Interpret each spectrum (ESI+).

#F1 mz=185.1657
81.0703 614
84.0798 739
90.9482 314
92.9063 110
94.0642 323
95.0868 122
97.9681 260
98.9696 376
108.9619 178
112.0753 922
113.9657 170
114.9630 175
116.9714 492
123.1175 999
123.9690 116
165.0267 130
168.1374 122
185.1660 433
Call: Ion formula probably C10H21N2O+. Observed at 0.5 min.
Assigned peaks: 81.0703 C6H9+; 84.0798 C5H10N+; 94.0642 C6H8N+ loss of C4H13NO; 95.0868 C7H11+ loss of C3H10N2O; 112.0753 C6H10NO+ loss of C4H11N; 123.1175 C9H15+ loss of CH6N2O; 168.1374 C10H18NO+ loss of NH3; 185.1660 C10H21N2O+ precursor

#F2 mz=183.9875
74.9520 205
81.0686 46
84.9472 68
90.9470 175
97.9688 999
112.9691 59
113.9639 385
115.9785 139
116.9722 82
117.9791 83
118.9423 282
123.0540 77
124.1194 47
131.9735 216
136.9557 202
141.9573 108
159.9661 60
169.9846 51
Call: Reads as inorganic or metal-containing ion. Observed at 0.6 min.

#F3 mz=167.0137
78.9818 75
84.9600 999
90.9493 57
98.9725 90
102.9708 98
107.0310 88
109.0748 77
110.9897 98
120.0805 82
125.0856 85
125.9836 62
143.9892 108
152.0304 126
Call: Reads as inorganic or metal-containing ion. This scan alone may not settle the call. Observed at 0.6 min.

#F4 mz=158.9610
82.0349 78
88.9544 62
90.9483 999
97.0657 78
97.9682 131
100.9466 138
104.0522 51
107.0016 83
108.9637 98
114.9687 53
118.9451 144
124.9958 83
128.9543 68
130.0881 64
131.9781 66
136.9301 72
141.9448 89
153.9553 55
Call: Reads as inorganic or metal-containing ion. This scan alone may not settle the call. Observed at 0.6 min.

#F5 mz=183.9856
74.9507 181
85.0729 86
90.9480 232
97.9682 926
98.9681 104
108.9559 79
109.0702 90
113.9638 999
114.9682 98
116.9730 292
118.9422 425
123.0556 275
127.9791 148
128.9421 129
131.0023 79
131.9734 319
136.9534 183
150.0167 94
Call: Reads as inorganic or metal-containing ion. This scan alone may not settle the call. Observed at 0.7 min.

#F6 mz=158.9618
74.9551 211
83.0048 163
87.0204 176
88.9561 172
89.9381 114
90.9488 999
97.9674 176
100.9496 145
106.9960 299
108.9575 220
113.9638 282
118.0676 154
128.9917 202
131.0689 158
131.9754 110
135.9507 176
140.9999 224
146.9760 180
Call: Reads as inorganic or metal-containing ion. This scan alone may not settle the call. Observed at 1.2 min.

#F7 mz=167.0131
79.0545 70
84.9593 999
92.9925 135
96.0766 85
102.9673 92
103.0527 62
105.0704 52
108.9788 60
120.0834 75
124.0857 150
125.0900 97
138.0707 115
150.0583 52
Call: Reads as inorganic or metal-containing ion. Observed at 1.2 min.

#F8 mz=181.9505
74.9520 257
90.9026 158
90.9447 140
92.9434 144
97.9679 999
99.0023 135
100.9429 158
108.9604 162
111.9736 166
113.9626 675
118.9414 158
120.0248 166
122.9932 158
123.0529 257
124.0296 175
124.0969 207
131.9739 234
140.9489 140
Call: Reads as inorganic or metal-containing ion. This scan alone may not settle the call. Observed at 1.3 min.

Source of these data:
Mass spectrometer: maXis
Run type: blank
Dataset: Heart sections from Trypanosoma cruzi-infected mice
